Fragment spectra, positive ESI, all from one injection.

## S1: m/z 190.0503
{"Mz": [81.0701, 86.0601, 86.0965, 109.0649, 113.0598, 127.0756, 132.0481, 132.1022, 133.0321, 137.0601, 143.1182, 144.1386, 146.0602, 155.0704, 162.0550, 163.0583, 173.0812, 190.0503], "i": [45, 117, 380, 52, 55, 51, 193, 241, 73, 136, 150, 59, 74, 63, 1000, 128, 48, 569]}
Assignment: C10H8NO3+; most likely C10H7NO3 as [M+H]+. No structure assigned. Retention time: 47 s.

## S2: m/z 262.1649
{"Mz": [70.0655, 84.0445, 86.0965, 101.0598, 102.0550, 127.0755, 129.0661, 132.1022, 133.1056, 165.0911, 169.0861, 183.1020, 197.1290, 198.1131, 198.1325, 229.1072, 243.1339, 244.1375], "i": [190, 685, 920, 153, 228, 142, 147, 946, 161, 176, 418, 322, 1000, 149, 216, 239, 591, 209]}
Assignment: Ion formula C12H24NO5+; adduct and structure open. This scan alone may not settle the call. (p = 0.92). Retention time: 48 s.
Assigned peaks: m/z 198.1131 C10H16NO3+ (loss of C2H8O2); m/z 183.1020 C10H15O3+ (loss of C2H9NO2); m/z 169.0861 C9H13O3+ (loss of C3H11NO2); m/z 165.0911 C10H13O2+ (loss of C2H11NO3); m/z 127.0755 C7H11O2+ (loss of C5H13NO3); m/z 101.0598 C5H9O2+ (loss of C7H15NO3)

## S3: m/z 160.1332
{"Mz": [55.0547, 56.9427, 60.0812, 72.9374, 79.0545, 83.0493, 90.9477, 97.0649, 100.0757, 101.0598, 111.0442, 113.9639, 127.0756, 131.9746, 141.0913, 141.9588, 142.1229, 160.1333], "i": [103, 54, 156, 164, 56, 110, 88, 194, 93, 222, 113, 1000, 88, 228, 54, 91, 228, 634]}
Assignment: Ion formula probably C8H18NO2+. Retention time: 49 s.

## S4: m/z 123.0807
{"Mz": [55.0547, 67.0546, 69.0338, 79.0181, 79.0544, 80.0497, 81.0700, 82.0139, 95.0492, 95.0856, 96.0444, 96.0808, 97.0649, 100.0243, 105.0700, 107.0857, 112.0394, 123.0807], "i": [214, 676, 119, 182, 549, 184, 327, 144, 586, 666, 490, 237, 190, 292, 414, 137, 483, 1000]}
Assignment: C8H11O+; most likely C8H10O as [M+H]+. No structure assigned. (p = 0.80). Retention time: 49 s.
Assigned peaks: m/z 123.0807 C8H11O+ precursor; m/z 105.0700 C8H9+ (loss of H2O); m/z 97.0649 C6H9O+ (loss of C2H2); m/z 95.0856 C7H11+ (loss of CO); m/z 95.0492 C6H7O+ (loss of C2H4); m/z 81.0700 C6H9+ (loss of C2H2O); m/z 79.0544 C6H7+ (loss of C2H4O); m/z 79.0181 C5H3O+ (loss of C3H8); m/z 69.0338 C4H5O+ (loss of C4H6); m/z 67.0546 C5H7+ (loss of C3H4O); m/z 55.0547 C4H7+ (loss of C4H4O)
Structure candidates for C8H10O [M+H]+, most likely first: 1-Phenylethanol, CC(O)c1ccccc1: 12%; 2-Phenylethanol, OCCc1ccccc1: 5%; 2-Methylbenzyl alcohol, Cc1ccccc1CO: 5%; none of these: 78%

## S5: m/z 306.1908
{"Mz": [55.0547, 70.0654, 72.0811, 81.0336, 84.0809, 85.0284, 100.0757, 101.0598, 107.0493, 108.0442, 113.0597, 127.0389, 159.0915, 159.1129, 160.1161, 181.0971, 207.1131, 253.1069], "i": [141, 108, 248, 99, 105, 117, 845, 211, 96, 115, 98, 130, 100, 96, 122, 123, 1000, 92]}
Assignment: Ion formula probably C14H28NO6+. This scan alone may not settle the call. (p = 0.82). Retention time: 51 s.
Assigned peaks: m/z 127.0389 C6H7O3+ (loss of C8H21NO3); m/z 113.0597 C6H9O2+ (loss of C8H19NO4); m/z 108.0442 C6H6NO+ (loss of C8H22O5); m/z 107.0493 C7H7O+ (loss of C7H21NO5); m/z 101.0598 C5H9O2+; m/z 100.0757 C5H10NO+; m/z 85.0284 C4H5O2+; m/z 84.0809 C5H10N+; m/z 81.0336 C5H5O+; m/z 72.0811 C4H10N+; m/z 70.0654 C4H8N+; m/z 55.0547 C4H7+
Structure candidates for C14H27NO6 [M+H]+, most likely first: amiprilose, CN(C)CCCOC1C(C(O)CO)OC2OC(C)(C)OC21: 25%; CCCCOC1OC(CO)C(OC)C(OC)C1NC(C)=O: 8%; none of these: 67%

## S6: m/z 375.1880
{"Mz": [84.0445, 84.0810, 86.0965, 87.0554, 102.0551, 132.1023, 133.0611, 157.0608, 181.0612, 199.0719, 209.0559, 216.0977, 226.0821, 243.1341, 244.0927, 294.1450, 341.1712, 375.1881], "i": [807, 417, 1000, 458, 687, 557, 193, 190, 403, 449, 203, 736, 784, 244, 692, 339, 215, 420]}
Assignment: [M+H]+ of C15H26N4O7; a weak lead is Asn-Glu-Ile, CCC(C)C(NC(=O)C(CCC(=O)O)NC(=O)C(N)CC(N)=O)C(=O)O or something close to it. (p = 0.52). Retention time: 51 s.
Assigned peaks: m/z 375.1881 C15H27N4O7+ precursor; m/z 294.1450 C14H20N3O4+ (loss of CH7NO3); m/z 244.0927 C9H14N3O5+ (loss of C6H13NO2); m/z 243.1341 C11H19N2O4+ (loss of C4H8N2O3); m/z 226.0821 C9H12N3O4+ (loss of C6H15NO3); m/z 216.0977 C8H14N3O4+ (loss of C7H13NO3); m/z 199.0719 C8H11N2O4+ (loss of C7H16N2O3); m/z 181.0612 C8H9N2O3+ (loss of C7H18N2O4); m/z 157.0608 C6H9N2O3+; m/z 133.0611 C4H9N2O3+; m/z 132.1023 C6H14NO2+; m/z 102.0551 C4H8NO2+; m/z 87.0554 C3H7N2O+; m/z 86.0965 C5H12N+; m/z 84.0810 C5H10N+; m/z 84.0445 C4H6NO+
Structure candidates for C15H26N4O7 [M+H]+, most likely first: Asn-Glu-Ile, CCC(C)C(NC(=O)C(CCC(=O)O)NC(=O)C(N)CC(N)=O)C(=O)O: 34%; Asn-Glu-Leu, CC(C)CC(NC(=O)C(CCC(=O)O)NC(=O)C(N)CC(N)=O)C(=O)O: 3%; none of these: 63%

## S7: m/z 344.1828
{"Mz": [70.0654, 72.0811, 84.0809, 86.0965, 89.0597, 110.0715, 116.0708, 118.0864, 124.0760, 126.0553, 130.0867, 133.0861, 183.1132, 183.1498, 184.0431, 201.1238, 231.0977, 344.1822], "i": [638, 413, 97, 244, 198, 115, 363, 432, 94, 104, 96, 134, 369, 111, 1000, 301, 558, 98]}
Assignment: Ion formula probably C15H26N3O6+. This scan alone may not settle the call. (p = 0.72). Retention time: 51 s.
Assigned peaks: m/z 344.1822 C15H26N3O6+ precursor; m/z 231.0977 C9H15N2O5+ (loss of C6H11NO); m/z 201.1238 C9H17N2O3+ (loss of C6H9NO3); m/z 183.1498 C10H19N2O+ (loss of C5H7NO5); m/z 183.1132 C9H15N2O2+ (loss of C6H11NO4); m/z 133.0861 C6H13O3+; m/z 130.0867 C6H12NO2+; m/z 126.0553 C6H8NO2+; m/z 124.0760 C7H10NO+; m/z 118.0864 C5H12NO2+; m/z 116.0708 C5H10NO2+; m/z 110.0715 C5H8N3+; m/z 89.0597 C4H9O2+; m/z 86.0965 C5H12N+; m/z 84.0809 C5H10N+; m/z 72.0811 C4H10N+; m/z 70.0654 C4H8N+
Structure candidates for C15H25N3O6 [M+H]+, most likely first: Leu-Asp-Pro, CC(C)CC(N)C(=O)NC(CC(=O)O)C(=O)N1CCCC1C(=O)O: 11%; Ile-Asp-Pro, CCC(C)C(N)C(=O)NC(CC(=O)O)C(=O)N1CCCC1C(=O)O: 4%; none of these: 85%

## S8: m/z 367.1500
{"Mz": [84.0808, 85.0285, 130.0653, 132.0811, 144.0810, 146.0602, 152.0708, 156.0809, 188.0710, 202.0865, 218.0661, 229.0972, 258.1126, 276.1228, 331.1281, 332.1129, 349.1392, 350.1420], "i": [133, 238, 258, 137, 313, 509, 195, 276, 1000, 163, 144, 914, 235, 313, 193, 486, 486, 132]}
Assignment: Tentatively 1-beta-D-Glucopyranosyl-L-tryptophan, NC(Cc1cn(C2OC(CO)C(O)C(O)C2O)c2ccccc12)C(=O)O (C17H22N2O7, [M+H]+). Likely class: Nucleoside and nucleotide analogues. (p = 0.68). Retention time: 52 s.
Assigned peaks: m/z 349.1392 C17H21N2O6+ (loss of H2O); m/z 332.1129 C17H18NO6+ (loss of H2O + NH3); m/z 276.1228 C15H18NO4+ (loss of C2H5NO3); m/z 258.1126 C15H16NO3+ (loss of C2H7NO4); m/z 229.0972 C13H13N2O2+ (loss of C4H10O5); m/z 218.0661 C8H12NO6+ (loss of C9H11NO); m/z 202.0865 C12H12NO2+ (loss of C5H11NO5); m/z 188.0710 C11H10NO2+ (loss of C6H13NO5); m/z 156.0809 C11H10N+; m/z 152.0708 C8H10NO2+; m/z 146.0602 C9H8NO+; m/z 144.0810 C10H10N+; m/z 132.0811 C9H10N+; m/z 130.0653 C9H8N+; m/z 85.0285 C4H5O2+; m/z 84.0808 C5H10N+
Structure candidates for C17H22N2O7 [M+H]+, most likely first: 1-beta-D-Glucopyranosyl-L-tryptophan, NC(Cc1cn(C2OC(CO)C(O)C(O)C2O)c2ccccc12)C(=O)O: 68%; Tryptophan 2-C-mannoside, NC(Cc1c(C2OC(CO)C(O)C(O)C2O)[nH]c2ccccc12)C(=O)O: 9%; none of these: 23%

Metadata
Source: Homo sapiens
Instrument: Q Exactive
Study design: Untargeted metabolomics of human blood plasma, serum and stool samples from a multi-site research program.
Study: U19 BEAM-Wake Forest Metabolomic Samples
Keywords: Serum, Plasma, Fecal
MassIVE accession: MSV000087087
